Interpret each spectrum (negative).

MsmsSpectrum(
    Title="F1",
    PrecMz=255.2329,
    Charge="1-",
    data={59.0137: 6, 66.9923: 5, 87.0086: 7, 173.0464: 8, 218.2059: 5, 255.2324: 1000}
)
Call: Ion formula probably C16H31O2-. Possibly formed in the source. Retention 8.7 min. Collision energy 30.

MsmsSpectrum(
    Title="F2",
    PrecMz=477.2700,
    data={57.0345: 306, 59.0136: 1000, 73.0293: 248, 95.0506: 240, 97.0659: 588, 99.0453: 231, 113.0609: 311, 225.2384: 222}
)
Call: Ion formula probably C23H41O10-. Another ion of the same compound would help confirm this. The spectrum may be mixed. Retention 8.8 min. Collision energy 30.
Assigned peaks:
57.0345 C3H5O-
59.0136 C2H3O2-
73.0293 C3H5O2-
95.0506 C6H7O-
97.0659 C6H9O-
99.0453 C5H7O2-
113.0609 C6H9O2-

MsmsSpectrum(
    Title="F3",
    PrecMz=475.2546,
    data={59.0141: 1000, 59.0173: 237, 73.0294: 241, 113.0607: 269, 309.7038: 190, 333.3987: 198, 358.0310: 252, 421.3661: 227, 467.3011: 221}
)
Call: The ion is C23H39O10-. A better scan would help confirm this. The spectrum may be mixed. Retention 8.8 min. Collision energy 30.
Assigned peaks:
59.0141 C2H3O2-
73.0294 C3H5O2-
113.0607 C6H9O2-

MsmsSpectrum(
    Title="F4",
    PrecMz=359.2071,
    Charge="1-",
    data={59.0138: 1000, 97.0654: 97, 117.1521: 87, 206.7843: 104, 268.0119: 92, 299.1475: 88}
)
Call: Ion formula probably C18H31O7-. The spectrum may be mixed. Retention 8.8 min. Collision energy 30.
Assigned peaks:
59.0138 C2H3O2-
97.0654 C6H9O-

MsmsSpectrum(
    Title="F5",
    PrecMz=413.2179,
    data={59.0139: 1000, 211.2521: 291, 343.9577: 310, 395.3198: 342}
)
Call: Ion formula probably C21H33O8-. The spectrum may be mixed. Retention 8.8 min. Collision energy 30.
Assigned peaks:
59.0139 C2H3O2-

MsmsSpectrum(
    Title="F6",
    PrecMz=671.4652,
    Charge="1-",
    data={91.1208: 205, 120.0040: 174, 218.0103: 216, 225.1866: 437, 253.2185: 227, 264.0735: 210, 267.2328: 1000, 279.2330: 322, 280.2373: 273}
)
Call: Ion C37H68O8P-, likely [M-H]- of C37H69O8P; structure open. Class: Glycerophospholipids. Retention 8.8 min. Collision energy 30.
Assigned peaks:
225.1866 C14H25O2-
267.2328 C17H31O2-
279.2330 C18H31O2-
Chance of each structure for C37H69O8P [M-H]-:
CCCCCCC=CCCCCCCCC(=O)OCC(COP(=O)(O)OC)OC(=O)CCCCCCCC=CCCCCCCC 0.15
CCCCCC=CCCCCCCCC(=O)OCC(COP(=O)(O)OCC)OC(=O)CCCCCCCC=CCCCCCCC 0.14
CCCCC=CCCCCCCCC(=O)OCC(COP(=O)(O)OCC)OC(=O)CCCCCCCC=CCCCCCCCC 0.07
none of these 0.64

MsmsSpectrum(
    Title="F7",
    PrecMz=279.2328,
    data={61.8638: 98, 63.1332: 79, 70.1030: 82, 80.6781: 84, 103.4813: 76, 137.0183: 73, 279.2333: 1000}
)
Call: The ion is C18H31O2-. A better scan would help confirm this. Retention 8.8 min. Collision energy 30.

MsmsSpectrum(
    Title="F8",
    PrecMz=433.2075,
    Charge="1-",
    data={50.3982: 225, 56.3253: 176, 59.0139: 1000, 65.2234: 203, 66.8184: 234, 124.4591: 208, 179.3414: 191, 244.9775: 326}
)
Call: The ion is C20H33O10-. A better scan would help confirm this. Some main peaks are unassigned, so the spectrum may be mixed. Retention 8.8 min. Collision energy 30.

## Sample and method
Sample origin: Caenorhabditis elegans
Mass spectrometer: Thermo Orbitrap ID-X Tribrid
Study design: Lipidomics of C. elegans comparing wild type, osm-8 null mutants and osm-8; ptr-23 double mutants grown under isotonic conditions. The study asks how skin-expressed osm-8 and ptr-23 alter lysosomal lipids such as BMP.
Medium: NGM plates with OP50, 51 mM NaCl
Time: day 1 adult
Material: whole worms (day 1 adults)
Method: negative mode lipidomics, C18
Genotype: wild type
Study: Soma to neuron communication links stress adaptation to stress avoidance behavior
